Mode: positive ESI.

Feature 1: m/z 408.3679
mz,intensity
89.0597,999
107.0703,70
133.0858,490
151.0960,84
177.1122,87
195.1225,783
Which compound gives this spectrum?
Tentatively 2-[2-[2-(2-tetradecoxyethoxy)ethoxy]ethoxy]ethanol, CCCCCCCCCCCCCCOCCOCCOCCOCCO or a related isomer (C22H46O5, [M+NH4]+). (p = 0.65). It comes off at 6.4 min.
Candidates for C22H46O5 [M+NH4]+, with the chance of each: 2-[2-[2-(2-tetradecoxyethoxy)ethoxy]ethoxy]ethanol, CCCCCCCCCCCCCCOCCOCCOCCOCCO: 65%; none of these: 35%

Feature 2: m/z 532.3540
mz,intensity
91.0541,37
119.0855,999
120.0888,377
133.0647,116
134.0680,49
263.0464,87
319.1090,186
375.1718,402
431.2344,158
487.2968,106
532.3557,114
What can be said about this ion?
Losses from the precursor: C2H7N to 487.2968. Small ions: 119.0855 C9H11+. No formula scored well. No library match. It comes off at 6.5 min.

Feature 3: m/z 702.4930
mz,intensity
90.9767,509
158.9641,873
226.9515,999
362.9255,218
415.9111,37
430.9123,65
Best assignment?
Tentative composition C41H68NO8+. A better scan would help confirm this. Much of the strong signal is not assigned to this ion. It comes off at 6.4 min.

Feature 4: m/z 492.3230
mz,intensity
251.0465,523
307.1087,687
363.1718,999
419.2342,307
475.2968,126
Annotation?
Losses from the precursor: NH3 to 475.2968. [M+NH4]+ of C28H43O4P; best candidate, uncertain: bis(2,4-ditert-butylphenyl) hydrogen phosphate, CC(C)(C)c1ccc(OP(=O)(O)Oc2ccc(C(C)(C)C)cc2C(C)(C)C)c(C(C)(C)C)c1. Class: Organic phosphoric acids and derivatives. (p = 0.64). It comes off at 6.3 min.
Candidates for C28H43O4P [M+NH4]+, with the chance of each: bis(2,4-ditert-butylphenyl) hydrogen phosphate, CC(C)(C)c1ccc(OP(=O)(O)Oc2ccc(C(C)(C)C)cc2C(C)(C)C)c(C(C)(C)C)c1: 64%; bis(2,6-ditert-butylphenyl) hydrogen phosphate, CC(C)(C)c1cccc(C(C)(C)C)c1OP(=O)(O)Oc1c(C(C)(C)C)cccc1C(C)(C)C: 4%; bis(3,5-ditert-butylphenyl) hydrogen phosphate, CC(C)(C)c1cc(OP(=O)(O)Oc2cc(C(C)(C)C)cc(C(C)(C)C)c2)cc(C(C)(C)C)c1: 3%; none of these: 29%

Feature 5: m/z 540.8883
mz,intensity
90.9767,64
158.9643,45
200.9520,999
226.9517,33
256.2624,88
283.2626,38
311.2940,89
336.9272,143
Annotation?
Reads as inorganic or metal-containing ion. (p = 0.80). It comes off at 7.0 min.

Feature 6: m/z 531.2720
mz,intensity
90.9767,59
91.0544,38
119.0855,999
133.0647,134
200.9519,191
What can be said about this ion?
Tentative composition C31H40NaO6+. This ion alone may not settle the call. (p = 0.65). It comes off at 6.7 min.

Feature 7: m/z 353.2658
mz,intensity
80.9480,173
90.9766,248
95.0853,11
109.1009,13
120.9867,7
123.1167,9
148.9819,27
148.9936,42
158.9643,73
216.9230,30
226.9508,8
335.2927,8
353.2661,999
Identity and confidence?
Ion formula C19H38NaO4+; adduct and structure open. A better scan would help confirm this. It comes off at 6.3 min.

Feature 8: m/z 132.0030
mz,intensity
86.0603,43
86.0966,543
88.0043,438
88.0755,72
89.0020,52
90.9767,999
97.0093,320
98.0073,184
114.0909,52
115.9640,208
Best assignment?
No formula scored well. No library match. It comes off at 6.8 min.

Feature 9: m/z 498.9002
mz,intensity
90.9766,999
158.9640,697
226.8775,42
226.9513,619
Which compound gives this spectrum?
Probably not a sample metabolite as such: salt cluster ion, C7H3O10F6Na6+. (p = 0.96). It comes off at 7.0 min.

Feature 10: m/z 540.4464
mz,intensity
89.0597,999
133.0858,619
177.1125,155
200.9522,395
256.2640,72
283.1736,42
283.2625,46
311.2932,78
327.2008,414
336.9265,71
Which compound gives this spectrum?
Fragment formulas: 327.2008 C14H31O8+, 256.2640 C16H34NO+. Tentatively CCCCCCCCCCCCCCOCCOCCOCCOCCOCCOCCOCCO or a related isomer (C28H58O8, [M+NH4]+). Class: Organooxygen compounds. (p = 0.58). It comes off at 6.3 min.
Candidates for C28H58O8 [M+NH4]+, with the chance of each: CCCCCCCCCCCCCCOCCOCCOCCOCCOCCOCCOCCO: 58%; none of these: 42%

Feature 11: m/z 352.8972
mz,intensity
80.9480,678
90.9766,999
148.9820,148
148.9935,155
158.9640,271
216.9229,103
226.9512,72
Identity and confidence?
Reads as inorganic or metal-containing ion. (p = 0.80). It comes off at 6.9 min.

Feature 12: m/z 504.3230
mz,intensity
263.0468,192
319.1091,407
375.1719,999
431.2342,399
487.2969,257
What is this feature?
Losses from the precursor: NH3 to 487.2969. [M+NH4]+ of C29H43O4P; best candidate, uncertain: CC(C)(C)c1cc2c(c(C(C)(C)C)c1)OP(=O)(O)Oc1c(cc(C(C)(C)C)cc1C(C)(C)C)C2. (p = 0.63). It comes off at 6.8 min.
Candidates for C29H43O4P [M+NH4]+, with the chance of each: CC(C)(C)c1cc2c(c(C(C)(C)C)c1)OP(=O)(O)Oc1c(cc(C(C)(C)C)cc1C(C)(C)C)C2: 63%; none of these: 37%

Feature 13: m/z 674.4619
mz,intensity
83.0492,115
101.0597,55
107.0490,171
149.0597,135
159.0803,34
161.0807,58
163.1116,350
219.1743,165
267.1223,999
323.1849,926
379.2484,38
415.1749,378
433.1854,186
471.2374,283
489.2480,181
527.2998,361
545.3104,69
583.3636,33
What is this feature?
Likely CC(C)(C)c1cc(CCC(=O)OCC(CO)(CO)COC(=O)CCc2cc(C(C)(C)C)c(O)c(C(C)(C)C)c2)cc(C(C)(C)C)c1O (C39H60O8, [M+NH4]+). Class: Benzene and substituted derivatives. (p = 0.77). It comes off at 6.4 min.
Candidates for C39H60O8 [M+NH4]+, with the chance of each: CC(C)(C)c1cc(CCC(=O)OCC(CO)(CO)COC(=O)CCc2cc(C(C)(C)C)c(O)c(C(C)(C)C)c2)cc(C(C)(C)C)c1O: 77%; none of these: 23%

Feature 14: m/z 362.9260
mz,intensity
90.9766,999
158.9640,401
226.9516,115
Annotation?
Probably not a sample metabolite as such: salt cluster ion, C5H5O10Na6+. (p = 0.94). It comes off at 6.7 min.

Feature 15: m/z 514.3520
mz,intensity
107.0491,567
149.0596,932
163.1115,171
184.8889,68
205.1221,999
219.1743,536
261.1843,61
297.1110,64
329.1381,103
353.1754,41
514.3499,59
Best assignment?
Ion C31H48NO5+, likely [M+NH4]+ of C31H44O5; structure open. (p = 0.88). It comes off at 6.7 min.
Candidates for C31H44O5 [M+NH4]+, with the chance of each: Cc1cc(CCC(=O)O)cc(C(C)(C)C)c1OC(=O)CCc1cc(C(C)(C)C)c(O)c(C(C)(C)C)c1: 15%; none of these: 85%

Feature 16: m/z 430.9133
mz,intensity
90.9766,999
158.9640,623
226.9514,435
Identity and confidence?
Probably not a sample metabolite as such: salt cluster ion, C6H6O12Na7+. (p = 0.84). It comes off at 6.8 min.

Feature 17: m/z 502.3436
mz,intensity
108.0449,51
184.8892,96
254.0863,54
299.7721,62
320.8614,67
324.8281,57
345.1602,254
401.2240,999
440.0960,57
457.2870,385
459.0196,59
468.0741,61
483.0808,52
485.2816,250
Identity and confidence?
Losses from the precursor: C2H7N to 457.2870. Small ions: 108.0449 C6H6NO+. Formula candidates: C30H49NO3P+, score 0.10. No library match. It comes off at 7.0 min.

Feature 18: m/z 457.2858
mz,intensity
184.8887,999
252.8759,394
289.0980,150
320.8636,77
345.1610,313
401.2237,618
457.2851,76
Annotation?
Losses from the precursor: C4H8 to 401.2237. Tentative composition C28H42O3P+. A better scan would help confirm this. Much of the strong signal is not assigned to this ion. It comes off at 7.0 min.

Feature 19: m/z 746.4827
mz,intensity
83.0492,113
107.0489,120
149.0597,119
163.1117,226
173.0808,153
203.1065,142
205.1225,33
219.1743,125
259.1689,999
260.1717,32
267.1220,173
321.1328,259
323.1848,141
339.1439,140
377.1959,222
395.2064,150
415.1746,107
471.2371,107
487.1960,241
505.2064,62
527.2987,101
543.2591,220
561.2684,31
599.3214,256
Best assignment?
Ion C42H68NO10+, likely [M+NH4]+ of C42H64O10; structure open. Class: Benzene and substituted derivatives. (p = 0.88). It comes off at 6.4 min.
Candidates for C42H64O10 [M+NH4]+, with the chance of each: CC(C)(C)c1cc(CCC(=O)OCC(CO)(COC(=O)CCO)COC(=O)CCc2cc(C(C)(C)C)c(O)c(C(C)(C)C)c2)cc(C(C)(C)C)c1O (in silico): 6%; CC(C)(C)c1cc(CCC(=O)OCC(CO)(COCCC(=O)O)COC(=O)CCc2cc(C(C)(C)C)c(O)c(C(C)(C)C)c2)cc(C(C)(C)C)c1O (in silico): 6%; none of these: 88%

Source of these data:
Source: Homo sapiens
MS platform: Q Exactive
Study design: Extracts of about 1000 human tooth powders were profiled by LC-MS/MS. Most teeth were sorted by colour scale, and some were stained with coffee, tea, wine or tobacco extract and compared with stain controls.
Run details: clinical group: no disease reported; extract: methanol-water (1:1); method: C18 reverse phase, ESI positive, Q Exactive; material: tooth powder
Title: phase2 1000 teeth
Tags: Teeth, Stains
Accession: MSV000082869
